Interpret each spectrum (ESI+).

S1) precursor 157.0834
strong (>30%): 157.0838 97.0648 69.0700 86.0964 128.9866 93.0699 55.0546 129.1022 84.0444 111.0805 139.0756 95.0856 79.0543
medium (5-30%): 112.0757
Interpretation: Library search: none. No formula scored well. Fragments with one fitting formula: 112.0757 C6H10NO+, 84.0444 C4H6NO+. It comes off at 0.8 min.

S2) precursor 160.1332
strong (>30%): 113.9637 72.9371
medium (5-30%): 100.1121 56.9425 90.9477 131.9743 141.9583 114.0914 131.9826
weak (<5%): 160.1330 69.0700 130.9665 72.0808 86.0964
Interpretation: Best ion formula, uncertain: C8H18NO2+. Much of the strong signal is not assigned to this ion. It comes off at 0.8 min.

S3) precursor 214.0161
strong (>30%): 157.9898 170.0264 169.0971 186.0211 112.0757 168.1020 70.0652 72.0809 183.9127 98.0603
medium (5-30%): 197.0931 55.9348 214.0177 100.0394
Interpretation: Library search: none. No formula scored well. Neutral losses: CO to 186.0211, CO2 to 170.0264. Fragments with one fitting formula: 100.0394 C4H6NO2+. It comes off at 0.9 min.

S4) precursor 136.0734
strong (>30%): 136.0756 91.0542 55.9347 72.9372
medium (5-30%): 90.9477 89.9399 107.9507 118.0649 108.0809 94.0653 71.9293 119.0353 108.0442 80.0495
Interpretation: Ion formula C8H10NO+; adduct and structure open. It comes off at 1.0 min.

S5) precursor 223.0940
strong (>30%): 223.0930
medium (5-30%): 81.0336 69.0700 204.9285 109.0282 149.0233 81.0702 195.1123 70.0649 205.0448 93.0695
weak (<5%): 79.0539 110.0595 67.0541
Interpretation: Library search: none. No formula scored well. Fragments with one fitting formula: 93.0695 C7H9+, 81.0702 C6H9+, 81.0336 C5H5O+, 79.0539 C6H7+, 70.0649 C4H8N+, 69.0700 C5H9+, 67.0541 C5H7+. It comes off at 1.0 min.

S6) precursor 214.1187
strong (>30%): 157.9900 170.0262 169.0972 [C8H13N2O2+ (CH3NO lost)] 168.1019 112.0758 [C6H10NO+] 186.0216 70.0653 [C4H8N+] 55.9348 72.0808 [C4H10N+] 183.9126 69.0701 [C5H9+]
medium (5-30%): 197.0931 [C9H13N2O3+ (NH3 lost)] 98.0603 [C5H8NO+] 141.1020 [C7H13N2O+ (C2H3NO2 lost)]
Interpretation: Ion formula C9H16N3O3+; adduct and structure open. It comes off at 1.0 min.

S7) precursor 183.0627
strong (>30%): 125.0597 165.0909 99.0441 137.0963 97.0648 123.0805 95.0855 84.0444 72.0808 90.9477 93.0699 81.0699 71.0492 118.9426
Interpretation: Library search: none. No formula scored well. Fragments with one fitting formula: 99.0441 C5H7O2+, 97.0648 C6H9O+, 81.0699 C6H9+, 71.0492 C4H7O+. It comes off at 1.0 min.

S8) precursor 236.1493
strong (>30%): 113.0597 [C6H9O2+]
medium (5-30%): 86.0602 57.0702 [C4H9+] 208.0351 138.0549 120.0810 69.0337 [C4H5O+] 126.0550 121.0651 [C8H9O+]
weak (<5%): 190.1231 218.0424 84.9599 84.0444
Interpretation: Best ion formula, uncertain: C10H22NO5+. It comes off at 1.0 min.
Ranked candidates for C10H18O5 [M+NH4]+: 2-[2-(2-hydroxyethoxy)ethoxy]ethyl 2-methylprop-2-enoate, C=C(C)C(=O)OCCOCCOCCO (21%) | none of these (79%)

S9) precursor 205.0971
strong (>30%): 205.0972 [C11H13N2O2+ precursor] 194.9440 120.0809 [C8H10N+ (C3H3NO2 lost)]
medium (5-30%): 84.9597 69.0337 [C4H5O+] 177.1022 [C10H13N2O+ (CO lost)] 81.0335 [C5H5O+] 99.0441 [C5H7O2+] 176.9329 160.0753 [C10H10NO+ (CH3NO lost)] 91.0544 [C7H7+] 164.0168 69.0700 [C5H9+] 132.0809 [C9H10N+ (C2H3NO2 lost)]
Interpretation: Likely formula C11H12N2O2 ([M+H]+, ion C11H13N2O2+). It comes off at 1.0 min.
Ranked candidates: Glycyl-phenylalanine, NCC(=O)NC(Cc1ccccc1)C(=O)O as [M+H-H2O]+ (7%) | 3-benzylpiperazine-2,6-dione, O=C1CNC(Cc2ccccc2)C(=O)N1 as [M+H]+ (3%) | none of these (90%)

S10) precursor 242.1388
strong (>30%): 196.1333 [C11H18NO2+ (CH2O2 lost)] 242.1382 [C12H20NO4+ precursor] 197.1285 84.0444 [C4H6NO+] 86.0965 [C5H12N+]
medium (5-30%): 82.0653 [C5H8N+] 69.0701 [C5H9+] 95.0855 [C7H11+] 225.1231 67.0544 [C5H7+] 70.0651 [C4H8N+] 129.0659 152.1437 [C10H18N+ (C2H2O4 lost)] 198.0312
Interpretation: Likely formula C12H19NO4 ([M+H]+, ion C12H20NO4+). It comes off at 1.0 min.

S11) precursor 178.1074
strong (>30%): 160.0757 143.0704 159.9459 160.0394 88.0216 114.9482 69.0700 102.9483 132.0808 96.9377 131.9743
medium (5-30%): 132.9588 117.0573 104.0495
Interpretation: Likely formula C7H12O4 ([M+NH4]+, ion C7H16NO4+). It comes off at 1.1 min.

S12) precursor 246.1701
strong (>30%): 132.0293 [C4H6NO4+] 86.0237 [C3H4NO2+] 228.0314
medium (5-30%): 86.0964 [C5H12N+] 72.9373 70.0651 [C4H8N+] 218.0419 217.8915 89.9639 84.9596 183.1018 [C10H15O3+ (C2H9NO lost)] 200.1301 121.0846 120.0807 [C8H10N+]
Interpretation: Best ion formula, uncertain: C12H24NO4+. It comes off at 1.1 min.

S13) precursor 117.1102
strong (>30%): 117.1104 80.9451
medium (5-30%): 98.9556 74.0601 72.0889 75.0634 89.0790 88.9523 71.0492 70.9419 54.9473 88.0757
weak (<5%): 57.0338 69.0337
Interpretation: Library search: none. No formula scored well. Neutral losses: C2H4 to 89.0790, C3H6 to 75.0634, CH3NO to 72.0889. It comes off at 1.1 min.

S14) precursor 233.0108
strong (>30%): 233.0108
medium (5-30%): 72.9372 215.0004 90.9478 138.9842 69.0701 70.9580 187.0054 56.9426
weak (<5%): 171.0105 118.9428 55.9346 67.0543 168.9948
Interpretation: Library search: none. No formula scored well. Neutral losses: H2O to 215.0004, CH2O2 to 187.0054, CH2O2 + H2O to 168.9948, C6H10O5 to 70.9580. Fragments with one fitting formula: 67.0543 C5H7+. It comes off at 1.1 min.

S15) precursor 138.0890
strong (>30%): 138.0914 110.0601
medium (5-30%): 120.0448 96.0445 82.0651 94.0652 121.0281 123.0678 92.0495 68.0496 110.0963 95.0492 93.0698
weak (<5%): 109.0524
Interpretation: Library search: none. No formula scored well. Fragments with one fitting formula: 94.0652 C6H8N+, 92.0495 C6H6N+, 82.0651 C5H8N+, 68.0496 C4H6N+. It comes off at 1.1 min.

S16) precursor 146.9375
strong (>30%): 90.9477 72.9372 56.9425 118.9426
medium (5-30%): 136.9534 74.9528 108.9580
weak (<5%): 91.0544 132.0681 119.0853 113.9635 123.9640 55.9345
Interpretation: Likely inorganic or metal-containing ion. It comes off at 1.2 min.

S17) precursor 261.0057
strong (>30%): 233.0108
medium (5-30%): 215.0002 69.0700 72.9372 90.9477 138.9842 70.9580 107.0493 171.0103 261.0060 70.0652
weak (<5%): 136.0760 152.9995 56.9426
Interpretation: Reads as iron adduct ion (FeC8H13O6+). It comes off at 1.2 min.

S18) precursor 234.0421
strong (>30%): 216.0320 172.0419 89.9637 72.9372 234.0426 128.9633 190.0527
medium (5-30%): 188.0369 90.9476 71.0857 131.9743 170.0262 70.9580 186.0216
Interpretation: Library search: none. No formula scored well. Neutral losses: H2O to 216.0320, CO2 to 190.0527, CH2O2 to 188.0369, CH2O2 + H2O to 170.0262. Fragments with one fitting formula: 71.0857 C5H11+. It comes off at 1.2 min.

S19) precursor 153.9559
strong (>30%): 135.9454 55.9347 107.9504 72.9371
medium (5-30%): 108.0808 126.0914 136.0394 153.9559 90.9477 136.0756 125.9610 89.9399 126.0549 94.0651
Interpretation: Reads as iron adduct ion (FeC2H5NO2Na+). It comes off at 1.4 min.

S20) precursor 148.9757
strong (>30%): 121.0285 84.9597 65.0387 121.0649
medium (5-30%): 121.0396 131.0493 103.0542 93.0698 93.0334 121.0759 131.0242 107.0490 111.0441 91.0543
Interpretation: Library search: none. No formula scored well. Neutral losses: CH2O2 + H2O to 84.9597. It comes off at 1.4 min.

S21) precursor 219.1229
strong (>30%): 113.0597 [C6H9O2+]
medium (5-30%): 84.9596 69.0336 [C4H5O+] 191.0592 56.9651 120.0810 203.1431 184.1052 147.0331
weak (<5%): 103.0065 201.0627 93.0699 [C7H9+] 55.0545 95.0856
Interpretation: Likely formula C10H18O5 ([M+H]+, ion C10H19O5+). It comes off at 1.4 min.

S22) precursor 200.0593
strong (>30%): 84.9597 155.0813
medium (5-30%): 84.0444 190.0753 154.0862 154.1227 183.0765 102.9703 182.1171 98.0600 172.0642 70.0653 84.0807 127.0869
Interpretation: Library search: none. No formula scored well. Neutral losses: CO to 172.0642. Fragments with one fitting formula: 155.0813 C7H11N2O2+, 98.0600 C5H8NO+, 84.0807 C5H10N+, 84.0444 C4H6NO+, 70.0653 C4H8N+. It comes off at 1.5 min.

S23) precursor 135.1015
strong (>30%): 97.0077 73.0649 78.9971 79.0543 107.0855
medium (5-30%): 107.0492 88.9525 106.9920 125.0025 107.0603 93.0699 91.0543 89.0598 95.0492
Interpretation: Ion formula C6H15O3+; adduct and structure open. It comes off at 1.5 min.

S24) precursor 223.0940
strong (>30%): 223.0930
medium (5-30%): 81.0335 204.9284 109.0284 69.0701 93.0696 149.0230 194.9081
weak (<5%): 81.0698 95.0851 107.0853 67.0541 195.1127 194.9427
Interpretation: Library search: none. No formula scored well. Fragments with one fitting formula: 149.0230 C8H5O3+, 107.0853 C8H11+, 95.0851 C7H11+, 93.0696 C7H9+, 81.0698 C6H9+, 81.0335 C5H5O+, 69.0701 C5H9+, 67.0541 C5H7+. It comes off at 1.5 min.

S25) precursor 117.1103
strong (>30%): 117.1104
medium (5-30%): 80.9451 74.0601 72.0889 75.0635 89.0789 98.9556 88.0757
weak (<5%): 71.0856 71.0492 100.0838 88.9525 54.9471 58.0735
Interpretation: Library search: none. No formula scored well. Neutral losses: C2H4 to 89.0789, C3H6 to 75.0635, CH3NO to 72.0889. It comes off at 1.5 min.

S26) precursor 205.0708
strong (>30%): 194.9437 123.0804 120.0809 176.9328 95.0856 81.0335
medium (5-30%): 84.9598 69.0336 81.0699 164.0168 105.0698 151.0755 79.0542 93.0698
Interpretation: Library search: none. No formula scored well. Fragments with one fitting formula: 151.0755 C9H11O2+, 81.0335 C5H5O+, 69.0336 C4H5O+. It comes off at 1.5 min.

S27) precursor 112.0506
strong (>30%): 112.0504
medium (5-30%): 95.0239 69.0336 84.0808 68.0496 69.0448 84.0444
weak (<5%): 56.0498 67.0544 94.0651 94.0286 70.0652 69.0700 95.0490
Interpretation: Tentatively Cytosine, N=c1ccnc(O)[nH]1 (C4H5N3O, [M+H]+). It comes off at 1.6 min.

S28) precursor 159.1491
strong (>30%): 114.0913 [C6H12NO+ (C2H7N lost)] 130.9818 97.0648
medium (5-30%): 116.9662 95.0855 [C7H11+ (CH8N2O lost)] 72.0444 [C3H6NO+ (C5H13N lost)] 71.0492 [C4H7O+ (C4H12N2 lost)] 141.0910 81.0699 [C6H9+ (C2H10N2O lost)] 140.9664 67.0543 [C5H7+ (C3H12N2O lost)] 100.0756 [C5H10NO+ (C3H9N lost)] 114.0551 113.0598
Interpretation: Likely formula C8H18N2O ([M+H]+, ion C8H19N2O+). It comes off at 1.6 min.

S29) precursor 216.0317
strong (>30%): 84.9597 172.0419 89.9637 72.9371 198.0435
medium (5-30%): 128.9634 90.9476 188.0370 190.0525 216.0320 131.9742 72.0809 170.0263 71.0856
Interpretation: Reads as iron adduct ion (FeC7H14NO3+). It comes off at 1.6 min.

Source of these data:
Instrument: Q Exactive
Run type: blank
Method: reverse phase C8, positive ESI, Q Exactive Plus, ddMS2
Data set: Mice GIMap Large-Intestine Positive
